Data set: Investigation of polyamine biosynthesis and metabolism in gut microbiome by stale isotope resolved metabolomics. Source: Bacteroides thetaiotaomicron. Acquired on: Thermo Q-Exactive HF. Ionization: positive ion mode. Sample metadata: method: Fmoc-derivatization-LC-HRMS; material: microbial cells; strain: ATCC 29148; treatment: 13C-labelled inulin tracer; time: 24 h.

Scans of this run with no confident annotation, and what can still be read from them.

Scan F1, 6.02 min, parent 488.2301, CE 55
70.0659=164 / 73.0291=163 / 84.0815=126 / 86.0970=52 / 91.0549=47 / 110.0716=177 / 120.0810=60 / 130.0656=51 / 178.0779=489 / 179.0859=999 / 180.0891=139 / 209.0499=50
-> By mass alone: 130.0656 C9H8N+, 120.0810 C8H10N+, 110.0716 C5H8N3+, 86.0970 C5H12N+, 84.0815 C5H10N+, 73.0291 C3H5O2+, 70.0659 C4H8N+. Often a marker: 110.0716 (histidine immonium), 70.0659 (proline immonium); isomers are possible. Formula: undetermined. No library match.

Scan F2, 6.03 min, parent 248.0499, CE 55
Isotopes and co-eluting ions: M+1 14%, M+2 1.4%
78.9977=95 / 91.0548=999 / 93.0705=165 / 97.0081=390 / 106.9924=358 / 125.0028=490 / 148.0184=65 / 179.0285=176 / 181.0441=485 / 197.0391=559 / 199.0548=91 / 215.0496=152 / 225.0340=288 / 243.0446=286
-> By mass alone: 93.0705 C7H9+, 91.0548 C7H7+. Often a marker: 91.0548 (benzyl or tropylium); isomers are possible. Formula: undetermined. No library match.

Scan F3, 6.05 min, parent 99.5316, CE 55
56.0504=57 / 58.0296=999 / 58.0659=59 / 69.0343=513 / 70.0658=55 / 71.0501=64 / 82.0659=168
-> Formula: undetermined. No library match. The spectrum may be mixed.

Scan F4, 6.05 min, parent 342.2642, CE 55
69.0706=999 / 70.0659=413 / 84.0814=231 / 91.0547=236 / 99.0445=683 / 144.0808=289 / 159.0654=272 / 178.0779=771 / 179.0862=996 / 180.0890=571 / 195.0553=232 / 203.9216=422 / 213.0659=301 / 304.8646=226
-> Ion formula probably C19H36NO4+.

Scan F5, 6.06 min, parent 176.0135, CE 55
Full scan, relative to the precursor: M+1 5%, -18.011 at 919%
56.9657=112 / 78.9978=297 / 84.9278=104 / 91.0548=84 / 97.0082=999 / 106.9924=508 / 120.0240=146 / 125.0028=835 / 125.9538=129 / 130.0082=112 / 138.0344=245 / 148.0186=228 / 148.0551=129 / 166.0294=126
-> Mass differences fit CO to 148.0186, CH2O2 to 130.0082. Formula: undetermined. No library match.

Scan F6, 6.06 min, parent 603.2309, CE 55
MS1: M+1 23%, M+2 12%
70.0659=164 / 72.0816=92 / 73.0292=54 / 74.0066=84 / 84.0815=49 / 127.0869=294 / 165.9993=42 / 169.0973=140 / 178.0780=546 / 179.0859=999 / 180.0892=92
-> By mass alone: 127.0869 C6H11N2O+, 73.0292 C3H5O2+, 72.0816 C4H10N+. Formula: undetermined. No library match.

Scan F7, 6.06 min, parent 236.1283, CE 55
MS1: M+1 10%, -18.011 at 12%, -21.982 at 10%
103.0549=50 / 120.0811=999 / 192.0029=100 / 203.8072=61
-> Tentatively Phe-C4:0, CCCC(=O)NC(Cc1ccccc1)C(=O)O (C13H17NO3, [M+H]+). Likely class: Carboxylic acids and derivatives. (p = 0.55).
Structure candidates for C13H17NO3 [M+H]+, most likely first: Phe-C4:0, CCCC(=O)NC(Cc1ccccc1)C(=O)O, p=55% | 2-(2-methylpropanoylamino)-3-phenylpropanoic acid, CC(C)C(=O)NC(Cc1ccccc1)C(=O)O, p=6% | not listed, p=39%
Peaks: 103.0549: C8H7+ | 120.0811: C8H10N+

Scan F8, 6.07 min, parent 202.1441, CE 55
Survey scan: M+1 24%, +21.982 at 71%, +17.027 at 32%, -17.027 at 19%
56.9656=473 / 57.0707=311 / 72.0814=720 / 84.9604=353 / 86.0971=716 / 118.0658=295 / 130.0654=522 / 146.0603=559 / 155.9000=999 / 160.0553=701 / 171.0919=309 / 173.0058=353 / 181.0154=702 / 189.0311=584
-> Ion formula probably C10H20NO3+. Much of the strong signal is not assigned to this ion.

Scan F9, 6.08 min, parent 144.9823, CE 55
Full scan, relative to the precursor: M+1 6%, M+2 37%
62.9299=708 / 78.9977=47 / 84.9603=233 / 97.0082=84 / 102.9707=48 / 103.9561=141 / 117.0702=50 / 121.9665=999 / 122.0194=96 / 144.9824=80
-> Reads as inorganic or metal-containing ion. (p = 0.80)

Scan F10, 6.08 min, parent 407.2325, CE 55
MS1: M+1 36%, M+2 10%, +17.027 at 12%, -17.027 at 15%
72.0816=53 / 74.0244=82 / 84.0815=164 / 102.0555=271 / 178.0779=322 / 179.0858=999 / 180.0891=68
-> By mass alone: 102.0555 C4H8NO2+, 84.0815 C5H10N+, 74.0244 C2H4NO2+, 72.0816 C4H10N+. Often a marker: 84.0815 (lysine or pipecolate immonium); isomers are possible. Candidate ion formulas, none certain: C25H31N2O3+ 0.34; C17H35N4O5S+ 0.08. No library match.

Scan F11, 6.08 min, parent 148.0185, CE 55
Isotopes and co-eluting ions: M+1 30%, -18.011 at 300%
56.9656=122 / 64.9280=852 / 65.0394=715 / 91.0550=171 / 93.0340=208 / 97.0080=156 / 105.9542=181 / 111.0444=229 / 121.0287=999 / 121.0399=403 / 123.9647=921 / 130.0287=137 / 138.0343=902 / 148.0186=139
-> Formula: undetermined. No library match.

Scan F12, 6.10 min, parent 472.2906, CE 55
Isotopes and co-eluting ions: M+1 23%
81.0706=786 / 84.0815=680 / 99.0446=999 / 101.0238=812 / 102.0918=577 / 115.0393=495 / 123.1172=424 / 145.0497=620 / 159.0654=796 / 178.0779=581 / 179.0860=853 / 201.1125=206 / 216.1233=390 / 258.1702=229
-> Ion formula probably C24H42NO8+. (p = 0.61).
Peaks: 81.0706: C6H9+ | 84.0815: C5H10N+ | 99.0446: C5H7O2+ | 101.0238: C4H5O3+ | 102.0918: C5H12NO+ | 115.0393: C5H7O3+ | 123.1172: C9H15+ | 145.0497: C6H9O4+ | 159.0654: C7H11O4+ | 178.0779: C14H10+• | 179.0860: C14H11+ | 201.1125: C10H17O4+ | 216.1233: C10H18NO4+ | 258.1702: C13H24NO4+

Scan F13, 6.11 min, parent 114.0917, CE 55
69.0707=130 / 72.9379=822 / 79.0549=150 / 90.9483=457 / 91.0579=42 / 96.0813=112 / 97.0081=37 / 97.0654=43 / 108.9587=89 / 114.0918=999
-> Ion formula probably C6H12NO+. Possibly formed in the source. The spectrum may be mixed.

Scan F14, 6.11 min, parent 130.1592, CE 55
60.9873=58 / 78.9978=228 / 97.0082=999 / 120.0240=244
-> Ion formula probably C8H20N+. Much of the strong signal is not assigned to this ion. The spectrum may be mixed.

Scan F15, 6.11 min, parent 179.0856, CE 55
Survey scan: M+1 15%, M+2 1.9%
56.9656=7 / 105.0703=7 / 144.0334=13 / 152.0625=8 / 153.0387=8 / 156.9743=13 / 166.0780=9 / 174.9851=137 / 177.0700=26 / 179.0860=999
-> Ion formula C14H11+; adduct and structure open. Possibly formed in the source.

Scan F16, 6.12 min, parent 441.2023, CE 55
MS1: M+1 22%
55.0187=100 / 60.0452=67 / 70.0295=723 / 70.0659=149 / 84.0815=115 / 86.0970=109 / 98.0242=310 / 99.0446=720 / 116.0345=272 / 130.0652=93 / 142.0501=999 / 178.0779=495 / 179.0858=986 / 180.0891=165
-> Ion formula probably C24H29N2O6+. (p = 0.61).
Structure candidates for C24H29N2O6 [M]+, most likely first: C[N+](C)(C)CCOC(=O)CCNC(=O)OC(=O)OCC1c2ccccc2-c2ccccc21 (in silico), p=15% | not listed, p=85%
Peaks: 55.0187: C3H3O+ | 60.0452: C2H6NO+ | 70.0295: C3H4NO+ | 70.0659: C4H8N+ | 84.0815: C5H10N+ | 86.0970: C5H12N+ | 98.0242: C4H4NO2+ | 99.0446: C5H7O2+ | 116.0345: C4H6NO3+ | 130.0652: C9H8N+ | 142.0501: C6H8NO3+ | 178.0779: C14H10+• | 179.0858: C14H11+

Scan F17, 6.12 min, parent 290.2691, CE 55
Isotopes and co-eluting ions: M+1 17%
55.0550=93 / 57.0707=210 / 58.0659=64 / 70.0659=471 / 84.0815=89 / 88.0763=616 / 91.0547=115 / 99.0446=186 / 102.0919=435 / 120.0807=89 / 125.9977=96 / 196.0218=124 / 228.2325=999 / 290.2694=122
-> Tentatively 2-[decyl-[2-(2-hydroxyethoxy)ethyl]amino]ethanol, CCCCCCCCCCN(CCO)CCOCCO or a related isomer (C16H35NO3, [M+H]+). Likely class: Organonitrogen compounds. (p = 0.64).
Structure candidates for C16H35NO3 [M+H]+, most likely first: 2-[decyl-[2-(2-hydroxyethoxy)ethyl]amino]ethanol, CCCCCCCCCCN(CCO)CCOCCO, p=64% | not listed, p=36%
Peaks: 55.0550: C4H7+ | 57.0707: C4H9+ | 58.0659: C3H8N+ | 70.0659: C4H8N+ | 84.0815: C5H10N+ | 88.0763: C4H10NO+ | 91.0547: C7H7+ | 99.0446: C5H7O2+ | 102.0919: C5H12NO+ | 228.2325: C14H30NO+ | 290.2694: C16H36NO3+ precursor

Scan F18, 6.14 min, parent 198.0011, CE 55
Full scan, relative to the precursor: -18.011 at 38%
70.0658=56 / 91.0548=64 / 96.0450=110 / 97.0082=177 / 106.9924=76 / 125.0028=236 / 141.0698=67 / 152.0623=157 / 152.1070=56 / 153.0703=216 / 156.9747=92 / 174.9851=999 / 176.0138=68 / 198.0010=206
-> Probably not a sample metabolite as such: calcium adduct ion, CaC5H8N3OS+. (p = 0.57)

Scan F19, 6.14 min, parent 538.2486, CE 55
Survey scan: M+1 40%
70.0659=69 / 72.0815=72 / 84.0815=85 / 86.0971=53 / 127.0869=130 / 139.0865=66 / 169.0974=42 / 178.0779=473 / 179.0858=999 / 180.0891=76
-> By mass alone: 127.0869 C6H11N2O+, 86.0971 C5H12N+, 84.0815 C5H10N+, 72.0815 C4H10N+, 70.0659 C4H8N+. Formula: undetermined. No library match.

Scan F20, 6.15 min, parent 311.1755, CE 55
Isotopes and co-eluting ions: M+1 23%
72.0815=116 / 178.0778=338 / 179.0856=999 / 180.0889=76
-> Tentatively NCCCCNC(=O)OCC1c2ccccc2-c2ccccc21 or a related isomer (C19H22N2O2, [M+H]+). (p = 0.52).
Structure candidates for C19H22N2O2 [M+H]+, most likely first: NCCCCNC(=O)OCC1c2ccccc2-c2ccccc21, p=46% | not listed, p=54%
Peaks: 72.0815: C4H10N+ | 178.0778: C14H10+• | 179.0856: C14H11+

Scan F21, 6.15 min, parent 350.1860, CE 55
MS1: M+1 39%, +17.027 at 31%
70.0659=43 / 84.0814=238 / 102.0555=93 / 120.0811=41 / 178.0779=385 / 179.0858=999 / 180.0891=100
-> By mass alone: 102.0555 C4H8NO2+, 84.0814 C5H10N+. Often a marker: 84.0814 (lysine or pipecolate immonium); isomers are possible. Candidate ion formulas, none certain: C21H24N3O2+ 0.33. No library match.

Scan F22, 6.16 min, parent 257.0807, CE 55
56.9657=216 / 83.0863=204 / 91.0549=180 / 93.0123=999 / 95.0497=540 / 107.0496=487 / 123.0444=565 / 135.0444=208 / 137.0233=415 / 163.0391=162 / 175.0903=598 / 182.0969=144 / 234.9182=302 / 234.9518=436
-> Ion formula C15H13O4+; adduct and structure open. The spectrum may be mixed.

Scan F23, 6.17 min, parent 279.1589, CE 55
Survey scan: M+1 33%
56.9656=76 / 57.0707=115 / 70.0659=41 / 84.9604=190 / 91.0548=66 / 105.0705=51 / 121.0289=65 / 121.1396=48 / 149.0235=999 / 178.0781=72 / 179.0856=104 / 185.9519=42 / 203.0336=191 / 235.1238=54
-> Likely formula C16H22O4 ([M+H]+, ion C16H23O4+). Likely class: Benzene and substituted derivatives. (p = 0.84).
Structure candidates for C16H22O4 [M+H]+, most likely first: Dibutyl phthalate, CCCCOC(=O)c1ccccc1C(=O)OCCCC, p=39% | O=C1CCC2(CC1)OOC1(O2)C2CC3CC(C2)CC1C3, p=21% | Diisobutyl phthalate, CC(C)COC(=O)c1ccccc1C(=O)OCC(C)C, p=13% | not listed, p=27%
Peaks: 57.0707: C4H9+ | 91.0548: C7H7+ | 105.0705: C8H9+ | 121.0289: C7H5O2+ | 149.0235: C8H5O3+ | 179.0856: C14H11+

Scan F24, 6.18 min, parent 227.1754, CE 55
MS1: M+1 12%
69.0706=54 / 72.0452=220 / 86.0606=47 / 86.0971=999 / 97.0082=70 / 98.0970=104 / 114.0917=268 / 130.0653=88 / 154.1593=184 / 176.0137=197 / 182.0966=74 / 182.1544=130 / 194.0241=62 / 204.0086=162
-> Tentatively Cyclo(L-leucyl-leucyl), CC(C)CC1NC(=O)C(CC(C)C)NC1=O or a related isomer (C12H22N2O2, [M+H]+). Likely class: Carboxylic acids and derivatives. (p = 0.51).
Structure candidates for C12H22N2O2 [M+H]+, most likely first: Cyclo(L-leucyl-leucyl), CC(C)CC1NC(=O)C(CC(C)C)NC1=O, p=28% | Cyclo-(Leu-Ile), CCC(C)C1N=C(O)C(CC(C)C)N=C1O, p=3% | not listed, p=69%
Peaks: 69.0706: C5H9+ | 72.0452: C3H6NO+ | 86.0606: C4H8NO+ | 86.0971: C5H12N+ | 98.0970: C6H12N+ | 114.0917: C6H12NO+ | 154.1593: C10H20N+ | 182.1544: C11H20NO+

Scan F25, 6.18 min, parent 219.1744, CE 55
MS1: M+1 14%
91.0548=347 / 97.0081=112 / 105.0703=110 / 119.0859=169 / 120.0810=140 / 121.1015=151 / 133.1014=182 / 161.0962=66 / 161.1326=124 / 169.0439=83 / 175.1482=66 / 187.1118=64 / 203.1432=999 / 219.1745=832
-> By mass alone: 133.1014 C10H13+, 121.1015 C9H13+, 119.0859 C9H11+, 105.0703 C8H9+, 91.0548 C7H7+. Often a marker: 91.0548 (benzyl or tropylium); isomers are possible. Formula: undetermined. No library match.

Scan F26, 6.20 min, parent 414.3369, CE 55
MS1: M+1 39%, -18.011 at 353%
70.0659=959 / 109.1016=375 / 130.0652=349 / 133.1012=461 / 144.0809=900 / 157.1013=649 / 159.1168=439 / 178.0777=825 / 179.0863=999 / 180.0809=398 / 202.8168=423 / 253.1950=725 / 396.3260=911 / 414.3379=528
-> Tentatively Solasodine, CC1CCC2(NC1)OC1CC3C4CC=C5CC(O)CCC5(C)C4CCC3(C)C1C2C or a related isomer (C27H43NO2, [M+H]+). Likely class: Steroids and steroid derivatives. (p = 0.62).
Structure candidates for C27H43NO2 [M+H]+, most likely first: Solasodine, CC1CCC2(NC1)OC1CC3C4CC=C5CC(O)CCC5(C)C4CCC3(C)C1C2C, p=20% | CC1=C(CCC(C)CN)OC2CC3C4CC=C5CC(O)CCC5(C)C4CCC3(C)C12, p=4% | not listed, p=76%
Peaks: 70.0659: C4H8N+ | 109.1016: C8H13+ | 130.0652: C9H8N+ | 133.1012: C10H13+ | 144.0809: C10H10N+ | 157.1013: C12H13+ | 159.1168: C12H15+ | 178.0777: C14H10+• | 179.0863: C14H11+ | 180.0809: C13H10N+ | 414.3379: C27H44NO2+ precursor

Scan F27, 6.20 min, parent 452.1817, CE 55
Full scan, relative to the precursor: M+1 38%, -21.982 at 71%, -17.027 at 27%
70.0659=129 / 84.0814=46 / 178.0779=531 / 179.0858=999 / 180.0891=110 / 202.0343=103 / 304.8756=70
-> Ion formula probably C24H26N3O6+. (p = 0.66).
Peaks: 70.0659: C4H8N+ | 84.0814: C5H10N+ | 178.0779: C14H10+• | 179.0858: C14H11+

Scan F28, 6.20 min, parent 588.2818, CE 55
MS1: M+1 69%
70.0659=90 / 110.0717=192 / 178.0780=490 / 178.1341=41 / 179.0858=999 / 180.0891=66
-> Ion formula probably C32H38N5O6+. (p = 0.79).
Peaks: 70.0659: C4H8N+ | 110.0717: C5H8N3+ | 178.0780: C14H10+• | 178.1341: C10H16N3+ | 179.0858: C14H11+

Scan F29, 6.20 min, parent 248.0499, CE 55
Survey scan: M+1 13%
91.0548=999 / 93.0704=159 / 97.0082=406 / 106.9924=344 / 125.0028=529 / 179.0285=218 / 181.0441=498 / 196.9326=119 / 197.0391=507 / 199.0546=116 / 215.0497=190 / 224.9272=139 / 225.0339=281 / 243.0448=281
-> By mass alone: 93.0704 C7H9+, 91.0548 C7H7+. Often a marker: 91.0548 (benzyl or tropylium); isomers are possible. Formula: undetermined. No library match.
